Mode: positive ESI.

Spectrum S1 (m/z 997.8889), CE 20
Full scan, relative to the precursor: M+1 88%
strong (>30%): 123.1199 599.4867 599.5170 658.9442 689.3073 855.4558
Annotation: The ion is C63H117N2O6+. Another ion of the same compound would help confirm this. Some main peaks are unassigned, so the spectrum may be mixed. Observed at 602 s.

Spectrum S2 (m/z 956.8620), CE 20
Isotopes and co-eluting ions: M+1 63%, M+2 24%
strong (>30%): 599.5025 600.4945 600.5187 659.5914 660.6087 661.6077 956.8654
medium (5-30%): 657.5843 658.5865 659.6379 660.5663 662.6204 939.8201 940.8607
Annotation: The ion is C61H114NO6+. Likely class: Glycerolipids. Observed at 606 s.

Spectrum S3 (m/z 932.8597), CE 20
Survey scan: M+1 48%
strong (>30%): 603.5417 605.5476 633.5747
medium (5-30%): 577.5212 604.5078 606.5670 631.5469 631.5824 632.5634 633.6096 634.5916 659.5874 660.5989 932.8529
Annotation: The ion is C59H114NO6+. Likely class: Glycerolipids. This scan alone may not settle the call. Observed at 606 s.

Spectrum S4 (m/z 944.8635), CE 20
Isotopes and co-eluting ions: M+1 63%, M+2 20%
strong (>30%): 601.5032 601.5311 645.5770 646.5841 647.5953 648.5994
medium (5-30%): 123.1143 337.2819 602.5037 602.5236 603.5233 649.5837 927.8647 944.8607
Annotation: The ion is C60H114NO6+. Likely class: Glycerolipids. This scan alone may not settle the call. Observed at 604 s.

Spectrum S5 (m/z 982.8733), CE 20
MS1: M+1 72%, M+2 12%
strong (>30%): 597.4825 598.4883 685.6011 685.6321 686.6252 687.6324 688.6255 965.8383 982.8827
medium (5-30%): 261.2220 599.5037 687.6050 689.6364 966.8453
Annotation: The ion is C63H116NO6+. Likely class: Glycerolipids. Observed at 606 s.

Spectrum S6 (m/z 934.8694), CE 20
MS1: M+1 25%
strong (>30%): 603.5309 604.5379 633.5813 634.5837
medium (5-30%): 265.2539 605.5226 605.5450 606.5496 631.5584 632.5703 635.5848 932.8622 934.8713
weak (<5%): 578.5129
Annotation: The ion is C59H114NO6+. The selected precursor is its M+2 isotope peak. Observed at 609 s.

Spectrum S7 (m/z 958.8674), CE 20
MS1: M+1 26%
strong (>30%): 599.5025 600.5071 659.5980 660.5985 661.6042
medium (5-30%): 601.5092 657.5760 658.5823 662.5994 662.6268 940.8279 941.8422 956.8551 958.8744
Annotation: The ion is C61H114NO6+. The selected precursor is its M+2 isotope peak. Observed at 602 s.

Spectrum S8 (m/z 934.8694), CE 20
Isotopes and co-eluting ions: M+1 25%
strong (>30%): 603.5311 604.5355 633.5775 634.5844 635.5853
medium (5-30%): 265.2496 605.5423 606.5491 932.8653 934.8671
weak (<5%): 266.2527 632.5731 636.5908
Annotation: The ion is C59H114NO6+. The selected precursor is its M+2 isotope peak. Observed at 610 s.

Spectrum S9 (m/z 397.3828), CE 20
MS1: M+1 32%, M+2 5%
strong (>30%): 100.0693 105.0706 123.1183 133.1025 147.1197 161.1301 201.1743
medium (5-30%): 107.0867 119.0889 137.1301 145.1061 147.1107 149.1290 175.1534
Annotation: Best ion formula, uncertain: C29H49+. Possibly formed in the source. Some main peaks are unassigned, so the spectrum may be mixed. Observed at 608 s.

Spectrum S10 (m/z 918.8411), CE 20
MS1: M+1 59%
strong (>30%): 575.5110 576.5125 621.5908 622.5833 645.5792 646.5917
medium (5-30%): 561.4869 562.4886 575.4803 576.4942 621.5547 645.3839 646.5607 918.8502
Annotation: Best ion formula, uncertain: C58H112NO6+. Observed at 604 s.

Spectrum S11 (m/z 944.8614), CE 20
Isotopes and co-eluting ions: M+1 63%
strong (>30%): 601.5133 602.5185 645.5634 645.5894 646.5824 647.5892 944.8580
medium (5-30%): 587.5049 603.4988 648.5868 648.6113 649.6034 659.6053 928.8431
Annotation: The ion is C60H114NO6+. This scan alone may not settle the call. Observed at 607 s.

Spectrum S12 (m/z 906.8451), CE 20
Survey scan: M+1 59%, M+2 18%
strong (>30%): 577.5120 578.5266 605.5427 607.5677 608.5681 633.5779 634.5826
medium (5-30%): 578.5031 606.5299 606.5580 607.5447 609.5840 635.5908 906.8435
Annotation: The ion is C57H112NO6+. This scan alone may not settle the call. Observed at 605 s.

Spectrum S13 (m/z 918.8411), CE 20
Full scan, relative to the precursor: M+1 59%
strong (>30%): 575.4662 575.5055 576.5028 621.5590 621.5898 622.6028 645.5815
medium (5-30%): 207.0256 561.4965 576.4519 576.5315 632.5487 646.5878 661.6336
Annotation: Best ion formula, uncertain: C58H112NO6+. Observed at 603 s.

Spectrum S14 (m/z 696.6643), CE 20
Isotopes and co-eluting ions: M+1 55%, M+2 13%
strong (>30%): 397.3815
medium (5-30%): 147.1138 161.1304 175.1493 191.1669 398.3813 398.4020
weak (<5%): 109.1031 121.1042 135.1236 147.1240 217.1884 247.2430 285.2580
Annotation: Likely SE 29:1/18:1, CCCCCCCCC=CCCCCCCCC(=O)OC1CCC2(C)C(=CCC3C2CCC2(C)C(C(C)CCC(CC)C(C)C)CCC32)C1 or a close isomer (C47H82O2, [M+NH4]+). Observed at 610 s.
Candidates for C47H82O2 [M+NH4]+, with the chance of each: SE 29:1/18:1, CCCCCCCCC=CCCCCCCCC(=O)OC1CCC2(C)C(=CCC3C2CCC2(C)C(C(C)CCC(CC)C(C)C)CCC32)C1, p=15% | CCCCCCCCCCCCCCCCCCC(=O)OC1CCC2(C)C(=CCC3C2CCC2(C)C(C(C)C=CC(C)C(C)C)CCC32)C1, p=9% | CCCCCCCCCC=CCCCCCCCC(=O)OC1CCC2(C)C(=CCC3C2CCC2(C)C(C(C)CCC(C)C(C)C)CCC32)C1, p=6% | not listed, p=70%

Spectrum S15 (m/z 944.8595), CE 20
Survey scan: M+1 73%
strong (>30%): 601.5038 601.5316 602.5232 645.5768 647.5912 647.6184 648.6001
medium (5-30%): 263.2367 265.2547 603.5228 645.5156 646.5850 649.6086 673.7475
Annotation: The ion is C60H114NO6+. This scan alone may not settle the call. Observed at 604 s.

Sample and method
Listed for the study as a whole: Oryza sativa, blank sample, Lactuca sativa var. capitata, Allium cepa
Acquired on: Waters Xevo G2 Q-Tof
Run details: organism: Fagopyrum esculentum; cultivar: Shinsyu oosoba; tissue: seed
Dataset: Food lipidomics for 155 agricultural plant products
